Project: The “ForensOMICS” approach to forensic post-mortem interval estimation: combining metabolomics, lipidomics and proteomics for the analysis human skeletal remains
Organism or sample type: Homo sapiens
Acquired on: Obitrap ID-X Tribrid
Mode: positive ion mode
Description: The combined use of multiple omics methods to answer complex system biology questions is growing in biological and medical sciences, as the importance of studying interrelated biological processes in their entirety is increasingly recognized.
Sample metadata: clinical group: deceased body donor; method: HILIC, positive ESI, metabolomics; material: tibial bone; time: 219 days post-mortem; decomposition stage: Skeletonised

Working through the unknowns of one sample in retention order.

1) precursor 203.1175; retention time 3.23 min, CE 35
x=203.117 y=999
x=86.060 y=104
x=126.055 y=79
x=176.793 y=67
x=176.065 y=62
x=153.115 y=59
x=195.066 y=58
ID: Best ion formula, uncertain: C12H15N2O+. The spectrum may be mixed.

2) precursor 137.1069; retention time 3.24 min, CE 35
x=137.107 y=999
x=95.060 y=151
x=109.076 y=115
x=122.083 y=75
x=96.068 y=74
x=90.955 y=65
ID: C8H13N2+; most likely C8H12N2 as [M+H]+. No structure assigned.
Chance of each structure for C8H12N2 [M+H]+: 2-Methyl-3-propylpyrazine, CCCc1nccnc1C: 0.21; 3-Ethyl-2,5-dimethylpyrazine, CCc1nc(C)cnc1C: 0.16; 2-ethyl-3,5-dimethylpyrazine, CCc1ncc(C)nc1C: 0.10; none of these: 0.53
Fragment ions: 95.060: C5H7N2+; 109.076: C6H9N2+; 122.083: C7H10N2+•; 137.107: C8H13N2+ precursor

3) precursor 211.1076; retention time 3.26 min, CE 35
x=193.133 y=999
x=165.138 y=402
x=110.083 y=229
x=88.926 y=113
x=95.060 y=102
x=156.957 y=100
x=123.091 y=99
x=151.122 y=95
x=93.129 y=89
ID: Best ion formula, uncertain: C10H15N2O3+. A better scan would help confirm this. Some main peaks are unassigned, so the spectrum may be mixed. The spectrum may be mixed.

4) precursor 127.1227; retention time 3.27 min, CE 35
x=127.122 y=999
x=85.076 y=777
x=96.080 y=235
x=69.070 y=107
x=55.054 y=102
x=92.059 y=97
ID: C7H15N2+; most likely C7H14N2 as [M+H]+. No structure assigned. The spectrum may be mixed.
Chance of each structure for C7H14N2 [M+H]+: N,N'-Diisopropylcarbodiimide, CC(C)N=C=NC(C)C: 0.31; none of these: 0.69
Fragment ions: 55.054: C4H7+; 69.070: C5H9+; 85.076: C4H9N2+; 96.080: C6H10N+; 127.122: C7H15N2+ precursor

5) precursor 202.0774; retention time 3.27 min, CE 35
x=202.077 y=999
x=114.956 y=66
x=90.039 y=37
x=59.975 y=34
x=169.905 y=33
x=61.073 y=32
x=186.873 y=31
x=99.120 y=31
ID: Likely inorganic or metal-containing ion. A better scan would help confirm this.

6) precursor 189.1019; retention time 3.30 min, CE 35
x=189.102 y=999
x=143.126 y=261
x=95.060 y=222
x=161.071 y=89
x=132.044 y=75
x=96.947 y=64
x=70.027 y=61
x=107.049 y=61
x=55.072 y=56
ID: C11H13N2O+; most likely C11H12N2O as [M+H]+. No structure assigned. A better scan would help confirm this.
Chance of each structure for C11H12N2O [M+H]+: Antipyrine, Cc1cc(=O)n(-c2ccccc2)n1C: 0.28; none of these: 0.72
Fragment ions: 95.060: C5H7N2+; 107.049: C7H7O+; 132.044: C8H6NO+; 161.071: C9H9N2O+; 189.102: C11H13N2O+ precursor

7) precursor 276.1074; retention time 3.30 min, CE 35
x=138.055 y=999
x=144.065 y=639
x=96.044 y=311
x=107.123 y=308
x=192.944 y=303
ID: [M+H-H2O]+ of C11H19NO8; best candidate, uncertain: N-Acetylmuramic Acid, CC(=O)NC1C(O)OC(CO)C(O)C1OC(C)C(=O)O. Class: Organooxygen compounds.
Chance of each structure: N-Acetylmuramic Acid, CC(=O)NC1C(O)OC(CO)C(O)C1OC(C)C(=O)O as [M+H-H2O]+: 0.79; C=CC(=O)N(C(C)=O)C1C(O)OC(CO)C(O)C1O as [M+H]+: 0.06; 2-Acetamido-4-O-(1-carboxyethyl)-2-deoxyglucose, CC(=O)NC1C(O)OC(CO)C(OC(C)C(=O)O)C1O as [M+H-H2O]+: 0.04; none of these: 0.11
Fragment ions: 96.044: C5H6NO+; 138.055: C7H8NO2+; 144.065: C6H10NO3+

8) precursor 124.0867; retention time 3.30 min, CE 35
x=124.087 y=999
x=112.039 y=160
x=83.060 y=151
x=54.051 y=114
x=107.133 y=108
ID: Best ion formula, uncertain: C6H10N3+. The spectrum may be mixed.
